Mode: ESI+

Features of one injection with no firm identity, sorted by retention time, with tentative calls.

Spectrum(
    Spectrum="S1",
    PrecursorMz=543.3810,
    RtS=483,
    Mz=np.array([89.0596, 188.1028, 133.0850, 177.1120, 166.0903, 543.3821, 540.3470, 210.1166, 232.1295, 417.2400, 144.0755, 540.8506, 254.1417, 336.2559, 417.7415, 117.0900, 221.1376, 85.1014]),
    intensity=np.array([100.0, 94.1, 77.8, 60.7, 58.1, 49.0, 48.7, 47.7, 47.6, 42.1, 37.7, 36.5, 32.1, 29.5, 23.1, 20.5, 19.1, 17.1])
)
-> Fragments with one fitting formula: 144.0755 C5H10N3O2+, 89.0596 C4H9O2+, 85.1014 C6H13+. Formula: undetermined. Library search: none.

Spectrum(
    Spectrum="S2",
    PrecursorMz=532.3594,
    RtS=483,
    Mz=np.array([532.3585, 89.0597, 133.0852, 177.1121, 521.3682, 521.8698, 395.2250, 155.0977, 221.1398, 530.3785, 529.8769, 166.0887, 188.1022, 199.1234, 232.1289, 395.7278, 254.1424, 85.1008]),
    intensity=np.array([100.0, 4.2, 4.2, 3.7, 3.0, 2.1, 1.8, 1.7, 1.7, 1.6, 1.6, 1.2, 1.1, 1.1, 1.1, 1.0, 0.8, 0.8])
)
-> Fragments with one fitting formula: 89.0597 C4H9O2+, 85.1008 C6H13+. Formula: undetermined. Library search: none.

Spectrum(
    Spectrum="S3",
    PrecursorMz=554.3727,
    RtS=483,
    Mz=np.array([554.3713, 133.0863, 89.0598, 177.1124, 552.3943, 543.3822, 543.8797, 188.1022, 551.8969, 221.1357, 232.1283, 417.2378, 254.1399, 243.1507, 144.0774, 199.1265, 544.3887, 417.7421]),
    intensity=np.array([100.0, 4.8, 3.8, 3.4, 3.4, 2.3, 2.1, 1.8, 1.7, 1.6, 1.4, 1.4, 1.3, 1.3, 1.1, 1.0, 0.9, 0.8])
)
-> Fragments with one fitting formula: 133.0863 C6H13O3+, 89.0598 C4H9O2+. Formula: undetermined. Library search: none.

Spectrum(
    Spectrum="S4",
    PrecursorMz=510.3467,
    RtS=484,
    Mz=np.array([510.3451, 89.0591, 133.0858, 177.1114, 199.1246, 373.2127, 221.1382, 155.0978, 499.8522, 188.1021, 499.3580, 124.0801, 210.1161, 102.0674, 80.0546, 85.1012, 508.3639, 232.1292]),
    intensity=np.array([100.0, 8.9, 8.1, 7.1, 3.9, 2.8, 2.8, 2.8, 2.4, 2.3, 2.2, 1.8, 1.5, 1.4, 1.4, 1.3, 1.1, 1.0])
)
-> Ion formula probably C25H54NO5P2+. A better scan would help confirm this.

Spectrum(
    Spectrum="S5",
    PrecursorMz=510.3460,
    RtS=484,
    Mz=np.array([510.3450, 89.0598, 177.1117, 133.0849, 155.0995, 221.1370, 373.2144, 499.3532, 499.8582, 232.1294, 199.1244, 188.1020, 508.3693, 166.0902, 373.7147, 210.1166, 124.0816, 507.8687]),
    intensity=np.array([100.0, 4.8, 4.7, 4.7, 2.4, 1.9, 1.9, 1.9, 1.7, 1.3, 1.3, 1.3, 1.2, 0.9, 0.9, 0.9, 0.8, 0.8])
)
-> Ion formula probably C25H54NO5P2+. A better scan would help confirm this.

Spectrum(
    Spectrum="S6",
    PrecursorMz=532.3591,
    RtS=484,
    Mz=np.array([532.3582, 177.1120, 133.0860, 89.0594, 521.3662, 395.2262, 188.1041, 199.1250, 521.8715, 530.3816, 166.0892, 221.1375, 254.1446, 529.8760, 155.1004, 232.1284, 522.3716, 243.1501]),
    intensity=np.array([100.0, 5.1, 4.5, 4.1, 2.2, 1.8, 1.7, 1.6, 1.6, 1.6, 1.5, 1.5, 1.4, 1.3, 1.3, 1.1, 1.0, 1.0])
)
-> Fragments with one fitting formula: 133.0860 C6H13O3+, 89.0594 C4H9O2+. Formula: undetermined. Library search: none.

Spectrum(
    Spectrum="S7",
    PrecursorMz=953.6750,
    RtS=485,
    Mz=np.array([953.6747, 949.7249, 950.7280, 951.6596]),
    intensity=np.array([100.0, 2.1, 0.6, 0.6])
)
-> Ion formula probably C48H98NaO16+. Another ion of the same compound would help confirm this.

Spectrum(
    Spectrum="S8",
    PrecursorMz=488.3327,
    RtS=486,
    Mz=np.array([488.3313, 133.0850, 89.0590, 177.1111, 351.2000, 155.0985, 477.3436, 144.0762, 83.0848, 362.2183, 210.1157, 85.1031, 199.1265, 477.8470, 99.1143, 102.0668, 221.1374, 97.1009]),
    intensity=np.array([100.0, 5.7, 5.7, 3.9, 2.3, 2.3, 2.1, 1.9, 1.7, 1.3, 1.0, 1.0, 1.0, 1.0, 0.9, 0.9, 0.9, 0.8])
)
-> Fragments with one fitting formula: 144.0762 C5H10N3O2+, 97.1009 C7H13+, 89.0590 C4H9O2+, 83.0848 C6H11+. Formula: undetermined. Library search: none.

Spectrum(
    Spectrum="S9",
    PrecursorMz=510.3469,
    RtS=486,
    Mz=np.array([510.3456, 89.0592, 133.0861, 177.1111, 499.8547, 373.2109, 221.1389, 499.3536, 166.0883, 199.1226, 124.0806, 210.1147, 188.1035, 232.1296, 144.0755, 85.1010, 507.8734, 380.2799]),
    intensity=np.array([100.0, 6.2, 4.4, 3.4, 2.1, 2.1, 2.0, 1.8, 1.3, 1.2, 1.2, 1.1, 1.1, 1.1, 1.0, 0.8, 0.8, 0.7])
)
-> Ion formula probably C25H54NO5P2+. A better scan would help confirm this.

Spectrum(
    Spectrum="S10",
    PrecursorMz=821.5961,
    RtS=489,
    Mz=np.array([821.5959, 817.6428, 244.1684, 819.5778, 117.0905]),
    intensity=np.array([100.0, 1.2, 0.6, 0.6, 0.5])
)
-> Ion formula probably C42H86NaO13+. Another ion of the same compound would help confirm this.

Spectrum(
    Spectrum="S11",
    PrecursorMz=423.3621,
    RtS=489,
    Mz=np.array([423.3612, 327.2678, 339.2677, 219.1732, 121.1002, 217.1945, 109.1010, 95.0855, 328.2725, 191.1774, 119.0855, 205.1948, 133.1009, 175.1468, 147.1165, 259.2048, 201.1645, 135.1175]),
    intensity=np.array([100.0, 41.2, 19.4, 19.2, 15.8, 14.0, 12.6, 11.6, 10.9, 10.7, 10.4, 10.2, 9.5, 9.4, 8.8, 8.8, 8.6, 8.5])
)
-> Fragments: 339.2677 C24H35O+, 327.2678 C23H35O+, 219.1732 C15H23O+, 217.1945 C16H25+, 121.1002 C9H13+, 109.1010 C8H13+. Likely formula C30H46O ([M+H]+, ion C30H47O+).

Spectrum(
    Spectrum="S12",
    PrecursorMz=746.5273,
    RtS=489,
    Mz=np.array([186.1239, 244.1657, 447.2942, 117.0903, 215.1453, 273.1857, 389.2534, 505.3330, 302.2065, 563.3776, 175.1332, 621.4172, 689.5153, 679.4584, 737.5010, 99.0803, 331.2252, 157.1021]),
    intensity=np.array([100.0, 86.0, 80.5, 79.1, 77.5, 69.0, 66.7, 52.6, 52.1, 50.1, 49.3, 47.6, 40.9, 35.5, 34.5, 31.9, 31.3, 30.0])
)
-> Fragments with one fitting formula: 99.0803 C6H11O+. Formula: undetermined. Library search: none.

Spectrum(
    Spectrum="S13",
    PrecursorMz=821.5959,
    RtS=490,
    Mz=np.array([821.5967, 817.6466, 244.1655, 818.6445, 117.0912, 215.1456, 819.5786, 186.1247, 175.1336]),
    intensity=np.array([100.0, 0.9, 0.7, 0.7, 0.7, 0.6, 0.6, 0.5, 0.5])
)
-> Ion formula probably C42H86NaO13+. Another ion of the same compound would help confirm this.

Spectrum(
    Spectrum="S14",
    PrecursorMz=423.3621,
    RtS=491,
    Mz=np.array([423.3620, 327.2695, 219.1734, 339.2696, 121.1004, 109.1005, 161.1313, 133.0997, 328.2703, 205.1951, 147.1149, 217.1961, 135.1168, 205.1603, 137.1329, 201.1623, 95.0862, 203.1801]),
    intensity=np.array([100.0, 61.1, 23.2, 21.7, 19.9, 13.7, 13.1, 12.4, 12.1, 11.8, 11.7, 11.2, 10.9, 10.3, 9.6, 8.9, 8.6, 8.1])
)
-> Fragment formulas: 219.1734 C15H23O+, 161.1313 C12H17+, 121.1004 C9H13+, 109.1005 C8H13+. Likely formula C30H46O ([M+H]+, ion C30H47O+).

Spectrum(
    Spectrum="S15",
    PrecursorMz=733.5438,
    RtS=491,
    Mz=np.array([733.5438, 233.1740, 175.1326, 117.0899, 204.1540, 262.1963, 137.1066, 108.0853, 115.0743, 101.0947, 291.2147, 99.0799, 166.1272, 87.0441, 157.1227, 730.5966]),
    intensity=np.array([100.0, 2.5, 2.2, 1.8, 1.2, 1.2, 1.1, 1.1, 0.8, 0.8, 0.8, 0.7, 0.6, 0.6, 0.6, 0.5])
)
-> Likely formula C38H78O11 ([M+Na]+, ion C38H78NaO11+). Another ion of the same compound would help confirm this.

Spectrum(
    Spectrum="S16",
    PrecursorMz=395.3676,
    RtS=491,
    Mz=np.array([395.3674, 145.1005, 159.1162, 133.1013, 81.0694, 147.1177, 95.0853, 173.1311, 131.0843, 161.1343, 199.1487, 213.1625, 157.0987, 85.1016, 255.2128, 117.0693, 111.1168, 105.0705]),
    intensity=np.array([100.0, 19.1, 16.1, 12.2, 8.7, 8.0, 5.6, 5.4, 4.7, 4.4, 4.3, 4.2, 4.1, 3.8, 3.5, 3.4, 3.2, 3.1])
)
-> Fragment formulas: 159.1162 C12H15+, 145.1005 C11H13+, 133.1013 C10H13+. Ion formula probably C29H47+.
Ranked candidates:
  Ikshusterol, CCC(CCC(C)C1CCC2C3C(O)C=C4CC(O)CCC4(C)C3CCC12C)C(C)C as [M+H-2H2O]+: 0.19
  Stigmast-4-ene-3,6-diol, CCC(CCC(C)C1CCC2C3CC(O)C4=CC(O)CCC4(C)C3CCC12C)C(C)C as [M+H-2H2O]+: 0.04
  CCC(CCC(C)C1CCC2C3C=CC4=CC=CCC4(C)C3CCC12C)C(C)C as [M+H]+: 0.04
  other: 0.73

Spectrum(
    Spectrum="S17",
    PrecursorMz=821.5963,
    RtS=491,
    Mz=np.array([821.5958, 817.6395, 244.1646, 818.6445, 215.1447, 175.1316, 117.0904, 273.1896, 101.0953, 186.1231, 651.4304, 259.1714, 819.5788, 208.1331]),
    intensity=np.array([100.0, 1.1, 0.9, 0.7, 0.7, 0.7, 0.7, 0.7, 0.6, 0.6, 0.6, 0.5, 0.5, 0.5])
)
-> Ion formula probably C42H86NaO13+. Another ion of the same compound would help confirm this.

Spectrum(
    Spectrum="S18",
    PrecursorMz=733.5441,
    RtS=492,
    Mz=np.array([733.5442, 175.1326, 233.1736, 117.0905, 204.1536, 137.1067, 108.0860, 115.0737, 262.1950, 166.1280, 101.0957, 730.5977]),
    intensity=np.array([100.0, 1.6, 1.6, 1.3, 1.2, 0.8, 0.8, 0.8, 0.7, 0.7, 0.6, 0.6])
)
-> Ion formula probably C38H78NaO11+. Another ion of the same compound would help confirm this.

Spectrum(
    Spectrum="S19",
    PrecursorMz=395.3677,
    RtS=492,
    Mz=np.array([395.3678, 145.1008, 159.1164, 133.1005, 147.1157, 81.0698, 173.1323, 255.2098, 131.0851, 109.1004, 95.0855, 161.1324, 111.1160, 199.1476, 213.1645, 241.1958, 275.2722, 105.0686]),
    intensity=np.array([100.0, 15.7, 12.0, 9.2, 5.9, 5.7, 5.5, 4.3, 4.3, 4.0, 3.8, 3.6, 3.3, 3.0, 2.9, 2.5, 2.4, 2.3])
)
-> Fragment formulas: 159.1164 C12H15+, 145.1008 C11H13+, 133.1005 C10H13+. Ion formula probably C29H47+.
Ranked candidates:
  Ikshusterol, CCC(CCC(C)C1CCC2C3C(O)C=C4CC(O)CCC4(C)C3CCC12C)C(C)C as [M+H-2H2O]+: 0.19
  Stigmast-4-ene-3,6-diol, CCC(CCC(C)C1CCC2C3CC(O)C4=CC(O)CCC4(C)C3CCC12C)C(C)C as [M+H-2H2O]+: 0.04
  CCC(CCC(C)C1CCC2C3C=CC4=CC=CCC4(C)C3CCC12C)C(C)C as [M+H]+: 0.04
  other: 0.73

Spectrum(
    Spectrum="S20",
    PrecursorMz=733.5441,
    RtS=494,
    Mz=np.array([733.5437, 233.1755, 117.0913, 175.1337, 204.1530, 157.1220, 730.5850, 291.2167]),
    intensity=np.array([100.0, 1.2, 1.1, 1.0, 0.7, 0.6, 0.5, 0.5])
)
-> [M+Na]+ of C38H78O11; a weak lead is CCCCCCCCCCCCCCCCCCOCCOCCOCCOCCOCCOCCOCCOCCOCCOCCO or something close to it. Another ion of the same compound would help confirm this.

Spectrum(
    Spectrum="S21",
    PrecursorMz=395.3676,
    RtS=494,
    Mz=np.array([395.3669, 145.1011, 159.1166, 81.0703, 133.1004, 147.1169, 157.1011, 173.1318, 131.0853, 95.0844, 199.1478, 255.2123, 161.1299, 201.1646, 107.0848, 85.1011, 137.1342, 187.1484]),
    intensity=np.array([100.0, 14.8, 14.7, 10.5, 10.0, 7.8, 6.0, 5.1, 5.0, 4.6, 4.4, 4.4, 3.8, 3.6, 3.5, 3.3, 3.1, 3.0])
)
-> Main product ions: 159.1166 C12H15+, 145.1011 C11H13+. Ion formula probably C29H47+.
Ranked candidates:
  Ikshusterol, CCC(CCC(C)C1CCC2C3C(O)C=C4CC(O)CCC4(C)C3CCC12C)C(C)C as [M+H-2H2O]+: 0.19
  Stigmast-4-ene-3,6-diol, CCC(CCC(C)C1CCC2C3CC(O)C4=CC(O)CCC4(C)C3CCC12C)C(C)C as [M+H-2H2O]+: 0.04
  CCC(CCC(C)C1CCC2C3C=CC4=CC=CCC4(C)C3CCC12C)C(C)C as [M+H]+: 0.04
  other: 0.73

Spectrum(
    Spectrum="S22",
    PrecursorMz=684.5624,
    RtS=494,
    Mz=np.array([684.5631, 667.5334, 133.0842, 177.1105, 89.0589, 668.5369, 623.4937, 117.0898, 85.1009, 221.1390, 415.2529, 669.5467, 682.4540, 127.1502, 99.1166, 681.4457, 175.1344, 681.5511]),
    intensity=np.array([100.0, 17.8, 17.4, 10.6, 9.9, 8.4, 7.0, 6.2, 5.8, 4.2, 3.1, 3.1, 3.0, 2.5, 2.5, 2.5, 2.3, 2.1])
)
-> Mass differences fit NH3 to 667.5334. Composition C36H78NO10+; not identified further. A better scan would help confirm this.

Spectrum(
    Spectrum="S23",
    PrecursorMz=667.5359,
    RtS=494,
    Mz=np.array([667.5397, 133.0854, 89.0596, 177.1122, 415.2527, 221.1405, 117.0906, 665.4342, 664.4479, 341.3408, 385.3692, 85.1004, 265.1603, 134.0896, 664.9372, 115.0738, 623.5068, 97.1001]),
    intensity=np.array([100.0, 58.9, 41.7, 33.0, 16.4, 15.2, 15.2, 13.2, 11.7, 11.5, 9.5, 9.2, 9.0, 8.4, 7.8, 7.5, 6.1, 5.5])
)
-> Fragments with one fitting formula: 97.1001 C7H13+, 89.0596 C4H9O2+, 85.1004 C6H13+. Formula: undetermined. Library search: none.

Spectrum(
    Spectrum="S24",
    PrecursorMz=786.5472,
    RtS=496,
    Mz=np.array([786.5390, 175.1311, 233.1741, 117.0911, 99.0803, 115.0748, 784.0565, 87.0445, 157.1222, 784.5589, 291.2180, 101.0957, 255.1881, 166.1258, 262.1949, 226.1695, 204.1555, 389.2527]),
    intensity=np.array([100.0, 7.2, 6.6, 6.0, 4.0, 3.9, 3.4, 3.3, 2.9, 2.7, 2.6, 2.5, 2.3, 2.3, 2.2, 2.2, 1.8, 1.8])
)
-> Ion formula probably C46H77NO7P+. A better scan would help confirm this.

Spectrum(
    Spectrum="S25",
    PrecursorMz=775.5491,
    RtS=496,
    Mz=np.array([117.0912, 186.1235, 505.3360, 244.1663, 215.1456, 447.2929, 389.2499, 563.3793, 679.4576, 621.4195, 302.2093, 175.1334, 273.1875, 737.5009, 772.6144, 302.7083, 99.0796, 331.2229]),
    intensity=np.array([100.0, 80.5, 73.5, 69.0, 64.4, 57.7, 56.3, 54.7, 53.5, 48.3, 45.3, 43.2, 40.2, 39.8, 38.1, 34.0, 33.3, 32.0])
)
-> Fragments with one fitting formula: 117.0912 C6H13O2+. Formula: undetermined. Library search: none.
